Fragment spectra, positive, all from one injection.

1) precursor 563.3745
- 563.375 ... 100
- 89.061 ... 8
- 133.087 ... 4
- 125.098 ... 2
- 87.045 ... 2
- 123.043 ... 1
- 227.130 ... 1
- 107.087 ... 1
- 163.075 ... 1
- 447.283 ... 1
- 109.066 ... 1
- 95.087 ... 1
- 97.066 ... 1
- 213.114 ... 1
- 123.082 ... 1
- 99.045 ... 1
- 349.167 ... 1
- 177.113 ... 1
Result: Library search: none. No confident formula. Low-mass fragments fit 109.066 C7H9O+. Retention time: 4.2 min.

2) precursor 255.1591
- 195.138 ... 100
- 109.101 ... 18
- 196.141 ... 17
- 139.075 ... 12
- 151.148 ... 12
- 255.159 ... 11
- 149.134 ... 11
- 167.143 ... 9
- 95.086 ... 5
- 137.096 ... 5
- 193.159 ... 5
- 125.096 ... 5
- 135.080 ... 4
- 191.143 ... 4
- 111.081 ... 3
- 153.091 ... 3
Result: C14H23O4+; most likely C14H22O4 as [M+H]+. No structure assigned. Retention time: 4.2 min.
Annotated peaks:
- 95.086 = C7H11+
- 109.101 = C8H13+
- 125.096 = C8H13O+
- 137.096 = C9H13O+
- 139.075 = C8H11O2+
- 151.148 = C11H19+
- 167.143 = C11H19O+ (C3H4O3 lost)
- 193.159 = C13H21O+ (CH2O3 lost)
- 195.138 = C12H19O2+ (C2H4O2 lost)
- 255.159 = C14H23O4+ precursor

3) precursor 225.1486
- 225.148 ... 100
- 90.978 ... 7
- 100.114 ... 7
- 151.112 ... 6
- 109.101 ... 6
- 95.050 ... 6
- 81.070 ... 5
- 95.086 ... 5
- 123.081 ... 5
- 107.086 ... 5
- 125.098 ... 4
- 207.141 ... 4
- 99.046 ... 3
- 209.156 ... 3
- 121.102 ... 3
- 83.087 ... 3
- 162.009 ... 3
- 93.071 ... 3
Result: Composition C13H21O3+; not identified further. A better scan would help confirm this. Retention time: 4.2 min.

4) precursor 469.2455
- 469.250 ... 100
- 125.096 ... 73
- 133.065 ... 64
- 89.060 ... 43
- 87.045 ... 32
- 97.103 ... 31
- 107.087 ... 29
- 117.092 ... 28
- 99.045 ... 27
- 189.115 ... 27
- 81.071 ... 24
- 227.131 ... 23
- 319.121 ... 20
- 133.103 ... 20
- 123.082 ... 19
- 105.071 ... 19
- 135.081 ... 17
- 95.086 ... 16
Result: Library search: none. No confident formula. Low-mass fragments fit 135.081 C9H11O+, 125.096 C8H13O+, 95.086 C7H11+, 89.060 C4H9O2+. Often a marker: 89.060 (polyethylene glycol unit); isomers are possible. Retention time: 4.2 min.

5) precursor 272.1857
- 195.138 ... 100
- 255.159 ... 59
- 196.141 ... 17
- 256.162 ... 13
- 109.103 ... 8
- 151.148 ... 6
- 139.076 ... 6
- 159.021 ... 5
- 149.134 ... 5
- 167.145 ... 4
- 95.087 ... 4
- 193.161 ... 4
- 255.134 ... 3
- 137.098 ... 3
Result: C14H26NO4+; most likely C14H22O4 as [M+NH4]+. No structure assigned. A better scan would help confirm this. Retention time: 4.2 min.
Annotated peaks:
- 139.076 = C8H11O2+
- 151.148 = C11H19+
- 195.138 = C12H19O2+ (C2H7NO2 lost)
- 255.159 = C14H23O4+ (NH3 lost)

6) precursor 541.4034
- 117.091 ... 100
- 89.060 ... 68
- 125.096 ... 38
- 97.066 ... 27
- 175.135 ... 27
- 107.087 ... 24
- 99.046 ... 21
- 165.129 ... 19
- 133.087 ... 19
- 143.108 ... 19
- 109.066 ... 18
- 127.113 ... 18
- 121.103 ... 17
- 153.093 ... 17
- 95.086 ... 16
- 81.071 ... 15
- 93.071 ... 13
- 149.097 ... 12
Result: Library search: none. No confident formula. Low-mass fragments fit 149.097 C10H13O+, 125.096 C8H13O+, 117.091 C6H13O2+, 95.086 C7H11+, 93.071 C7H9+, 89.060 C4H9O2+. Often a marker: 89.060 (polyethylene glycol unit); isomers are possible. Retention time: 4.2 min.

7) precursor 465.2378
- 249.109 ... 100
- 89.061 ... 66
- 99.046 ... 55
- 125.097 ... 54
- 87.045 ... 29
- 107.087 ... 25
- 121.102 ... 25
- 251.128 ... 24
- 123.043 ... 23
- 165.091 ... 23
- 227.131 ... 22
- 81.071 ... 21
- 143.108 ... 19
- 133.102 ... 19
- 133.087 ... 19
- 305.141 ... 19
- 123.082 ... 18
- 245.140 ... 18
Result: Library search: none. No confident formula. Low-mass fragments fit 133.087 C6H13O3+. Often a marker: 133.087 (polyethylene glycol unit); isomers are possible. Retention time: 4.3 min.

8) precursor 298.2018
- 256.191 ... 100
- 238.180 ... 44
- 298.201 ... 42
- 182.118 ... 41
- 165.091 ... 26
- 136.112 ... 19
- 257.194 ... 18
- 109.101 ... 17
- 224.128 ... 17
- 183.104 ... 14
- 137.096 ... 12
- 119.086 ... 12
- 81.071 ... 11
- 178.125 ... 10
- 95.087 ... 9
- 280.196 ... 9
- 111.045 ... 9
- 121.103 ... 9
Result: Best ion formula, uncertain: C16H28NO4+. Retention time: 4.3 min.
Annotated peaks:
- 109.101 = C8H13+
- 119.086 = C9H11+
- 136.112 = C9H14N+
- 137.096 = C9H13O+
- 165.091 = C10H13O2+
- 182.118 = C10H16NO2+
- 183.104 = C13H13N+•
- 224.128 = C12H18NO3+ (C4H10O lost)
- 238.180 = C14H24NO2+ (C2H4O2 lost)
- 256.191 = C14H26NO3+ (C2H2O lost)
- 298.201 = C16H28NO4+ precursor

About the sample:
Listed for the study as a whole: Homo sapiens, environmental samples
Acquired on: Orbitrap (Q-Exactive)
Study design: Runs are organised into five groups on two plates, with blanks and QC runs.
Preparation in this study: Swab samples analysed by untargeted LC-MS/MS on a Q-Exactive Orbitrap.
Material: swab
MassIVE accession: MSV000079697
